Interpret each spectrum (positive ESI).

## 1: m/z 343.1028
  81.0335(9.89) C5H5O+
  99.0451(10.58)
  121.1004(10.80) C9H13+
  135.0834(10.35)
  137.0588(69.19) C8H9O2+
  145.0644(10.35) C10H9O+
  163.0766(32.18)
  179.1061(14.26) C11H15O2+
  181.0486(100.00) C9H9O4+
  182.0509(21.15)
  205.1209(9.66)
  241.1143(13.56)
  283.0830(10.35)
  307.1887(13.33)
  325.0907(42.99) C15H17O8+ (H2O lost)
  325.2046(14.26)
  341.1940(13.33)
  343.1051(17.70) C15H19O9+ precursor
Best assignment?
Best ion formula, uncertain: C15H19O9+. tR 187 s.

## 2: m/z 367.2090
  85.0683(1.83)
  99.0457(2.46)
  127.1125(2.08)
  149.0964(2.93) C10H13O+
  205.1210(1.90)
  249.1460(2.93) C13H22NaO3+
  251.1245(23.43) C12H20NaO4+
  252.1228(2.30)
  265.1367(1.68)
  291.1577(2.81)
  293.1342(4.71) C14H22NaO5+ (C4H10O lost)
  309.1676(8.80) C15H26NaO5+ (C3H6O lost)
  331.1910(1.98)
  333.2052(2.13)
  349.1976(6.29) C18H30NaO5+ (H2O lost)
  351.1765(1.68) C17H28NaO6+ (CH4 lost)
  365.1923(26.03)
  367.2089(100.00) C18H32NaO6+ precursor
Identity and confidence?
Best ion formula, uncertain: C18H32NaO6+. tR 191 s.

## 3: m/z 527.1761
  153.0536(4.82) C8H9O3+
  154.0605(2.27)
  181.0494(100.00) C9H9O4+
  182.0534(13.32)
  185.0811(28.37) C9H13O4+
  199.0600(9.12) C9H11O5+
  325.0917(5.83) C15H17O8+
  343.1022(16.05) C15H19O9+
  344.1051(3.32)
Best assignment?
[M+H]+ of C24H30O13; a weak lead is COc1cc(C(=O)OCC2OC(Oc3cc(OC)c(OC)c(OC)c3)C(O)C(O)C2O)cc(OC)c1O or something close to it. Class: Tannins. tR 188 s.
Possible structures for C24H30O13 [M+H]+ (probability): COc1cc(C(=O)OCC2OC(Oc3cc(OC)c(OC)c(OC)c3)C(O)C(O)C2O)cc(OC)c1O, p=12% | COc1cc(OC)c(OC2OC(COC(=O)c3cc(OC)c(O)c(OC)c3)C(O)C(O)C2O)c(OC)c1 (in silico), p=4% | something else, p=84%

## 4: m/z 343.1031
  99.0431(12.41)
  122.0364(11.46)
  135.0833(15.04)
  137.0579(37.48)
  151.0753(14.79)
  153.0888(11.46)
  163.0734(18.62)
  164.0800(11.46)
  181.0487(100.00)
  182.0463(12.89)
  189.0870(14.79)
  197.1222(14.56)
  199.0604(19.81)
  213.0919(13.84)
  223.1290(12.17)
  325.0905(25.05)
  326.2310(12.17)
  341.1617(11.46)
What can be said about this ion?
Ion formula C15H19O9+; adduct and structure open. A better scan would help confirm this. tR 187 s.

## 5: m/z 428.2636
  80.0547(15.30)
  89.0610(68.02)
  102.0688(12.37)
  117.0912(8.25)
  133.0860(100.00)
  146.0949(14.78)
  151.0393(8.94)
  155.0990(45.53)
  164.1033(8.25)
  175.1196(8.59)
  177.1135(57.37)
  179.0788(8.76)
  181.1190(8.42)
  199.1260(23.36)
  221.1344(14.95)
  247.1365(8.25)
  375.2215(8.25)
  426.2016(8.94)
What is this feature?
Best ion formula, uncertain: C22H38NO7+. A better scan would help confirm this. tR 191 s.

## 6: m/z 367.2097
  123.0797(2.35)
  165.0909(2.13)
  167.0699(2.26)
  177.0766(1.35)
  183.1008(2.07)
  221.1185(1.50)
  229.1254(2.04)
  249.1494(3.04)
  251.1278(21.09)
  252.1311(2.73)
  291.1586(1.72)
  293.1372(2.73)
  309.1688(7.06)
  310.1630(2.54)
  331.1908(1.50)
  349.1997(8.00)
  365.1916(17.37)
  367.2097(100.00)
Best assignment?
Best ion formula, uncertain: C18H32NaO6+. A better scan would help confirm this. tR 191 s.

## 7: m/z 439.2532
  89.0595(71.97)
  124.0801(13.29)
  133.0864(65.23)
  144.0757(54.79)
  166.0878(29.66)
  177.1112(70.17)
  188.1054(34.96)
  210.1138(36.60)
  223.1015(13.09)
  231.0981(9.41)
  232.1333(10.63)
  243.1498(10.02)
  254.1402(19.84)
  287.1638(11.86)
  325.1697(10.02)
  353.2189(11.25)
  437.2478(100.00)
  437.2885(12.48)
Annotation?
Small ions: 144.0757 C5H10N3O2+, 133.0864 C6H13O3+, 89.0595 C4H9O2+. tR 190 s.

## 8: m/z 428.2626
  87.0463(8.45)
  89.0600(100.00) C4H9O2+
  102.0676(35.01)
  124.0816(11.65)
  133.0860(90.43) C6H13O3+
  141.0888(6.54)
  146.0924(6.78)
  155.1004(29.83)
  175.0957(6.30) C8H15O4+
  177.1123(65.48) C8H17O4+
  199.1244(28.71)
  221.1381(31.35) C10H21O5+
  233.1180(6.70)
  251.1208(6.62)
  265.1664(9.17)
  393.2654(9.09)
  426.2100(6.78)
  426.2521(7.42)
What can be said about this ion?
Best ion formula, uncertain: C22H38NO7+. A better scan would help confirm this. tR 190 s.
